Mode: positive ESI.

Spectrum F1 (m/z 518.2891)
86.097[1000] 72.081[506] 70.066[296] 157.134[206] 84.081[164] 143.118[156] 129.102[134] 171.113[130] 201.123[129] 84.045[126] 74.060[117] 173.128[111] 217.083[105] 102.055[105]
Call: Small ions: 102.055 C4H8NO2+, 86.097 C5H12N+, 84.081 C5H10N+, 84.045 C4H6NO+, 74.060 C3H8NO+, 72.081 C4H10N+, 70.066 C4H8N+. No formula scored well. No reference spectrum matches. tR 1.8 min.

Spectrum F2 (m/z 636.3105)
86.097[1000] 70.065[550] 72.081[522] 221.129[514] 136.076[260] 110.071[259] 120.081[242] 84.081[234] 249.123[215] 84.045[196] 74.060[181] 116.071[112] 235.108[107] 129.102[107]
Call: Small ions: 120.081 C8H10N+, 116.071 C5H10NO2+, 86.097 C5H12N+, 84.081 C5H10N+, 84.045 C4H6NO+, 74.060 C3H8NO+, 72.081 C4H10N+, 70.065 C4H8N+. No formula scored well. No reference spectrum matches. tR 1.9 min.

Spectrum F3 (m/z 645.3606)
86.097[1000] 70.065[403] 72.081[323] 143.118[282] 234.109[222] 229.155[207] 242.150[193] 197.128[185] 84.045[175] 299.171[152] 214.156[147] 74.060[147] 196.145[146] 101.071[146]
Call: Small ions: 101.071 C4H9N2O+, 86.097 C5H12N+, 84.045 C4H6NO+, 74.060 C3H8NO+, 72.081 C4H10N+, 70.065 C4H8N+. No formula scored well. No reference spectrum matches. tR 1.9 min.

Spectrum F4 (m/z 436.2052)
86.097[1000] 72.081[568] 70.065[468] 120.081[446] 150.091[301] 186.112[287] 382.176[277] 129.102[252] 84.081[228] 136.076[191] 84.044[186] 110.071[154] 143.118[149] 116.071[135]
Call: Tentative composition C19H31N3NaO7+. Another ion of the same compound would help confirm this. Confidence 0.86. tR 2.0 min.
Annotated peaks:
- 186.112 C9H16NO3+
- 150.091 C9H12NO+
- 143.118 C7H15N2O+
- 136.076 C8H10NO+
- 129.102 C6H13N2O+
- 120.081 C8H10N+
- 116.071 C5H10NO2+
- 110.071 C5H8N3+
- 86.097 C5H12N+
- 84.081 C5H10N+
- 84.044 C4H6NO+
- 72.081 C4H10N+
- 70.065 C4H8N+

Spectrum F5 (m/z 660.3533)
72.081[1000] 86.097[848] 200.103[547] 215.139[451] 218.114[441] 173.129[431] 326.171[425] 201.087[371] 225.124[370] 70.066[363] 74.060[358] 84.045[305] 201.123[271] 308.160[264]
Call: Small ions: 86.097 C5H12N+, 84.045 C4H6NO+, 74.060 C3H8NO+, 72.081 C4H10N+, 70.066 C4H8N+. No formula scored well. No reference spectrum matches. tR 2.0 min.

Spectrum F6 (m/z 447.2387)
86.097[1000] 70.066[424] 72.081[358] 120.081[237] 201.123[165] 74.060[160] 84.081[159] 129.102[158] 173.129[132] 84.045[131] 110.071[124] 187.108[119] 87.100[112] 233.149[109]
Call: Small ions: 120.081 C8H10N+, 86.097 C5H12N+, 84.081 C5H10N+, 84.045 C4H6NO+, 74.060 C3H8NO+, 72.081 C4H10N+, 70.066 C4H8N+. No formula scored well. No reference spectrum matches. tR 2.1 min.

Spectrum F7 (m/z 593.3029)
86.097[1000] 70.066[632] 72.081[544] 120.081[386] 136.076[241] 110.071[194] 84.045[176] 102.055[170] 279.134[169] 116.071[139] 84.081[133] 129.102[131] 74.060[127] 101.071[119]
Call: Small ions: 120.081 C8H10N+, 116.071 C5H10NO2+, 102.055 C4H8NO2+, 101.071 C4H9N2O+, 86.097 C5H12N+, 84.081 C5H10N+, 84.045 C4H6NO+, 74.060 C3H8NO+, 72.081 C4H10N+, 70.066 C4H8N+. No formula scored well. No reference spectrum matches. tR 2.1 min.

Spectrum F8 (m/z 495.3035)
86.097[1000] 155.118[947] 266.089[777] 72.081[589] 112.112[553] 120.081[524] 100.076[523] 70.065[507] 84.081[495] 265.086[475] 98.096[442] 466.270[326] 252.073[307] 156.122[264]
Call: Small ions: 120.081 C8H10N+, 112.112 C7H14N+, 98.096 C6H12N+, 86.097 C5H12N+, 84.081 C5H10N+, 72.081 C4H10N+, 70.065 C4H8N+. No formula scored well. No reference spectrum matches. tR 2.2 min.

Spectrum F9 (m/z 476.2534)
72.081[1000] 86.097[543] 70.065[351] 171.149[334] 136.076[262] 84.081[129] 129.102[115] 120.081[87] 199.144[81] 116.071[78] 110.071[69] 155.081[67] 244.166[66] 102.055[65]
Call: Small ions: 120.081 C8H10N+, 116.071 C5H10NO2+, 102.055 C4H8NO2+, 86.097 C5H12N+, 84.081 C5H10N+, 72.081 C4H10N+, 70.065 C4H8N+. No formula scored well. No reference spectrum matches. tR 2.2 min.

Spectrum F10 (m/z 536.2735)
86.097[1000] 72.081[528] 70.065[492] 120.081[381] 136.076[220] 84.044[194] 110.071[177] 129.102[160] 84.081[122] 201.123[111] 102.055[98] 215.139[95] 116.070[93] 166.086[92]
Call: Small ions: 120.081 C8H10N+, 116.070 C5H10NO2+, 102.055 C4H8NO2+, 86.097 C5H12N+, 84.081 C5H10N+, 84.044 C4H6NO+, 72.081 C4H10N+, 70.065 C4H8N+. No formula scored well. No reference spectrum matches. tR 2.2 min.

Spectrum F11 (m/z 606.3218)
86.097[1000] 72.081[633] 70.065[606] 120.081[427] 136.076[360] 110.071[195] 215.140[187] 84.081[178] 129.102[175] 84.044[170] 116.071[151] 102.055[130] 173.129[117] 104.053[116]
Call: Small ions: 120.081 C8H10N+, 116.071 C5H10NO2+, 102.055 C4H8NO2+, 86.097 C5H12N+, 84.081 C5H10N+, 84.044 C4H6NO+, 72.081 C4H10N+, 70.065 C4H8N+. No formula scored well. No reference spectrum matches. tR 2.2 min.

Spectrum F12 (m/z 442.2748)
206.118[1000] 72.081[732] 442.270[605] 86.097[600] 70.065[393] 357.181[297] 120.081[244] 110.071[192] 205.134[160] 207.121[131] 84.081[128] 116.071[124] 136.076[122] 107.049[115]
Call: Small ions: 120.081 C8H10N+, 116.071 C5H10NO2+, 86.097 C5H12N+, 84.081 C5H10N+, 72.081 C4H10N+, 70.065 C4H8N+. Tentative formulas, best first: C22H40N3O4S+ 0.15. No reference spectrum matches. tR 2.3 min.

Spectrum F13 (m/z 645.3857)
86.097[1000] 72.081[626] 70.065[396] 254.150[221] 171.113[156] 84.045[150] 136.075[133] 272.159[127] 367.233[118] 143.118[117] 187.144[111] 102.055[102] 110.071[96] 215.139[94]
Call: Tentative composition C29H53N6O10+. A better scan would help confirm this. Confidence 0.70. tR 2.3 min.
Annotated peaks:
- 254.150 C12H20N3O3+
- 215.139 C10H19N2O3+
- 187.144 C9H19N2O2+
- 171.113 C8H15N2O2+
- 143.118 C7H15N2O+
- 136.075 C8H10NO+
- 110.071 C5H8N3+
- 102.055 C4H8NO2+
- 86.097 C5H12N+
- 84.045 C4H6NO+
- 72.081 C4H10N+
- 70.065 C4H8N+

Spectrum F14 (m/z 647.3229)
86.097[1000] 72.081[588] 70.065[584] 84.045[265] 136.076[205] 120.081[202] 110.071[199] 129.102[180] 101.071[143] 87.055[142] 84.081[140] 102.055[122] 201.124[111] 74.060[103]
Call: Small ions: 120.081 C8H10N+, 102.055 C4H8NO2+, 101.071 C4H9N2O+, 87.055 C3H7N2O+, 86.097 C5H12N+, 84.081 C5H10N+, 84.045 C4H6NO+, 74.060 C3H8NO+, 72.081 C4H10N+, 70.065 C4H8N+. No formula scored well. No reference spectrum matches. tR 2.3 min.

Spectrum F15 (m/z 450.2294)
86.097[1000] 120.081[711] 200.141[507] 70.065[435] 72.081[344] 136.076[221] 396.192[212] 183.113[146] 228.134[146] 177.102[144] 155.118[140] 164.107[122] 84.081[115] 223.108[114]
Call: Small ions: 120.081 C8H10N+, 86.097 C5H12N+, 84.081 C5H10N+, 72.081 C4H10N+, 70.065 C4H8N+. No formula scored well. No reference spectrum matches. tR 2.3 min.

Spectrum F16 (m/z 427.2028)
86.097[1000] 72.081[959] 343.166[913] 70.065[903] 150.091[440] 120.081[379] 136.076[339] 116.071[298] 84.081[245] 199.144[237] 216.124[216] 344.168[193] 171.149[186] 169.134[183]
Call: Small ions: 120.081 C8H10N+, 116.071 C5H10NO2+, 86.097 C5H12N+, 84.081 C5H10N+, 72.081 C4H10N+, 70.065 C4H8N+. No formula scored well. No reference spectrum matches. tR 2.4 min.

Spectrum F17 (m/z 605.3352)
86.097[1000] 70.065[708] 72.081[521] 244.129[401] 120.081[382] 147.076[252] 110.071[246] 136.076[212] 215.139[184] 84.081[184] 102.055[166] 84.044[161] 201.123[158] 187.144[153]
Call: Tentative composition C27H49N4O11+. A better scan would help confirm this. Confidence 0.81. tR 2.4 min.
Annotated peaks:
- 244.129 C10H18N3O4+
- 215.139 C10H19N2O3+
- 201.123 C9H17N2O3+
- 187.144 C9H19N2O2+
- 147.076 C5H11N2O3+
- 136.076 C8H10NO+
- 120.081 C8H10N+
- 110.071 C5H8N3+
- 102.055 C4H8NO2+
- 86.097 C5H12N+
- 84.081 C5H10N+
- 84.044 C4H6NO+
- 72.081 C4H10N+
- 70.065 C4H8N+

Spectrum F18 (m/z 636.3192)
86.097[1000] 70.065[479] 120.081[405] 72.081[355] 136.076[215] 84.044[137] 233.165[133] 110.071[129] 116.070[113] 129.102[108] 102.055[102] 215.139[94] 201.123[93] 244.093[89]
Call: Tentative composition C30H46N5O10+. Confidence 0.56. tR 2.4 min.
Annotated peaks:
- 244.093 C9H14N3O5+
- 233.165 C14H21N2O+
- 215.139 C10H19N2O3+
- 201.123 C9H17N2O3+
- 136.076 C8H10NO+
- 129.102 C6H13N2O+
- 120.081 C8H10N+
- 116.070 C5H10NO2+
- 110.071 C5H8N3+
- 102.055 C4H8NO2+
- 86.097 C5H12N+
- 84.044 C4H6NO+
- 72.081 C4H10N+
- 70.065 C4H8N+

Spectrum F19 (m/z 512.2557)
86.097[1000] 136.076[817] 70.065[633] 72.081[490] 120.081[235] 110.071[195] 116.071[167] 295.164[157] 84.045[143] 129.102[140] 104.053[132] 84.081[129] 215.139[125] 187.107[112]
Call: Small ions: 120.081 C8H10N+, 116.071 C5H10NO2+, 86.097 C5H12N+, 84.081 C5H10N+, 84.045 C4H6NO+, 72.081 C4H10N+, 70.065 C4H8N+. No formula scored well. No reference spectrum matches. tR 2.4 min.

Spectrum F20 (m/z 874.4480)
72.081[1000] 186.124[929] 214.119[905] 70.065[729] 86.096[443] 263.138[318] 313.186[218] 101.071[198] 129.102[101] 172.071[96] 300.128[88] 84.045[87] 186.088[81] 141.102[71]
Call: Small ions: 101.071 C4H9N2O+, 86.096 C5H12N+, 84.045 C4H6NO+, 72.081 C4H10N+, 70.065 C4H8N+. No formula scored well. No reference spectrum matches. tR 2.4 min.

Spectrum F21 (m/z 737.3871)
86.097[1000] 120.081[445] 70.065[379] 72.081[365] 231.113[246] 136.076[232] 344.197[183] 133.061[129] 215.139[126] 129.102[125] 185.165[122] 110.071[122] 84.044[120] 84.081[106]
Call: Small ions: 120.081 C8H10N+, 86.097 C5H12N+, 84.081 C5H10N+, 84.044 C4H6NO+, 72.081 C4H10N+, 70.065 C4H8N+. No formula scored well. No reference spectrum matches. tR 2.4 min.

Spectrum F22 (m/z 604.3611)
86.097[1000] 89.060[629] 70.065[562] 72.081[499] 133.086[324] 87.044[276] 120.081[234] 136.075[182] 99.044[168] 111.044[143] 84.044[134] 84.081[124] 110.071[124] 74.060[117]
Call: Small ions: 120.081 C8H10N+, 89.060 C4H9O2+, 87.044 C4H7O2+, 86.097 C5H12N+, 84.081 C5H10N+, 84.044 C4H6NO+, 74.060 C3H8NO+, 72.081 C4H10N+, 70.065 C4H8N+. No formula scored well. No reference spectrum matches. tR 2.4 min.

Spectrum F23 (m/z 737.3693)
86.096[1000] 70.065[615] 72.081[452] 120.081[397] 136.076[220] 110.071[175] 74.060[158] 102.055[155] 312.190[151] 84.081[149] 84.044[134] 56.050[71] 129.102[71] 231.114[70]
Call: Small ions: 120.081 C8H10N+, 102.055 C4H8NO2+, 86.096 C5H12N+, 84.081 C5H10N+, 84.044 C4H6NO+, 74.060 C3H8NO+, 72.081 C4H10N+, 70.065 C4H8N+, 56.050 C3H6N+. No formula scored well. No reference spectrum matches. tR 2.5 min.

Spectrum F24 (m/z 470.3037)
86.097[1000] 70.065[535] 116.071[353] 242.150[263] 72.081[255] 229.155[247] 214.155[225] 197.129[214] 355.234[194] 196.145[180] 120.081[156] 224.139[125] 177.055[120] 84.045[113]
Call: Small ions: 120.081 C8H10N+, 116.071 C5H10NO2+, 86.097 C5H12N+, 84.045 C4H6NO+, 72.081 C4H10N+, 70.065 C4H8N+. No formula scored well. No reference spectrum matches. tR 2.5 min.

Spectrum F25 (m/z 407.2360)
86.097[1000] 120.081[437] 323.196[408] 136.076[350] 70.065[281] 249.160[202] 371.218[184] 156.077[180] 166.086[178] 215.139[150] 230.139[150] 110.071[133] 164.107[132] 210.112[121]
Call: Tentative composition C18H35N2O8+. A better scan would help confirm this. Confidence 0.71. tR 2.5 min.
Annotated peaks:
- 371.218 C18H31N2O6+ (2 H2O lost)
- 323.196 C17H27N2O4+ (CH8O4 lost)
- 230.139 C11H20NO4+
- 215.139 C10H19N2O3+
- 210.112 C11H16NO3+
- 166.086 C9H12NO2+
- 164.107 C10H14NO+
- 136.076 C8H10NO+
- 120.081 C8H10N+
- 86.097 C5H12N+
- 70.065 C4H8N+

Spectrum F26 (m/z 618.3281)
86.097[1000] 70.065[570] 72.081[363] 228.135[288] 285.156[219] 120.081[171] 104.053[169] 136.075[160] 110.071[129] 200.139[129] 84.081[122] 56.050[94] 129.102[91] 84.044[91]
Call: Small ions: 120.081 C8H10N+, 86.097 C5H12N+, 84.081 C5H10N+, 84.044 C4H6NO+, 72.081 C4H10N+, 70.065 C4H8N+, 56.050 C3H6N+. No formula scored well. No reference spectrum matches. tR 2.5 min.

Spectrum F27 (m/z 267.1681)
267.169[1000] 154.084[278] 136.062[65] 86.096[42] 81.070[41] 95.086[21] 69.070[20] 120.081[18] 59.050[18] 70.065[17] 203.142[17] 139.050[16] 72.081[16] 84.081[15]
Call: Tentatively Leucylleucine, CC(C)CC(N)C(=O)NC(CC(C)C)C(=O)O or a related isomer (C12H24N2O3, [M+Na]+). A better scan would help confirm this. Confidence 0.53. tR 2.6 min.
Annotated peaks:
- 267.169 C12H24N2NaO3+ (precursor)
- 154.084 C6H13NNaO2+
- 120.081 C8H10N+
- 95.086 C7H11+
- 86.096 C5H12N+
- 84.081 C5H10N+
- 81.070 C6H9+
- 72.081 C4H10N+
- 70.065 C4H8N+
- 69.070 C5H9+
- 59.050 C3H7O+
Candidates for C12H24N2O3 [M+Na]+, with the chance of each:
- Isoleucylisoleucine, CCC(C)C(N)C(=O)NC(C(=O)O)C(C)CC: 5%
- H-Ile-Leu-OH, CCC(C)C(N)C(=O)NC(CC(C)C)C(=O)O: 3%
- Leucylleucine, CC(C)CC(N)C(=O)NC(CC(C)C)C(=O)O: 3%
- something else: 89%

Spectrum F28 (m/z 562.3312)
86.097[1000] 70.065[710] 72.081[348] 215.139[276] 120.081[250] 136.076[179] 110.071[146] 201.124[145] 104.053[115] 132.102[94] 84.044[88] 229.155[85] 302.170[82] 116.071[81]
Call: Small ions: 120.081 C8H10N+, 116.071 C5H10NO2+, 86.097 C5H12N+, 84.044 C4H6NO+, 72.081 C4H10N+, 70.065 C4H8N+. No formula scored well. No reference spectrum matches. tR 2.6 min.

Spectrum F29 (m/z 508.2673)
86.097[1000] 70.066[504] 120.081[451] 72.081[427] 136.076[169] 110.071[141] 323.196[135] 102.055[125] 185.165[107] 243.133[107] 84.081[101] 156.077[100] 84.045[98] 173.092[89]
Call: Small ions: 120.081 C8H10N+, 102.055 C4H8NO2+, 86.097 C5H12N+, 84.081 C5H10N+, 84.045 C4H6NO+, 72.081 C4H10N+, 70.066 C4H8N+. No formula scored well. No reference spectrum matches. tR 2.6 min.

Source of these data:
Source: Mus musculus
Acquired on: Q Exactive
Preparation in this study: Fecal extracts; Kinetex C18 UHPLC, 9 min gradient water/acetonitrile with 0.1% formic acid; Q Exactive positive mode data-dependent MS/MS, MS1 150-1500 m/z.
Method: C18 UHPLC, Q Exactive, positive mode
Material: feces
Strain: C57BL/6N
Study: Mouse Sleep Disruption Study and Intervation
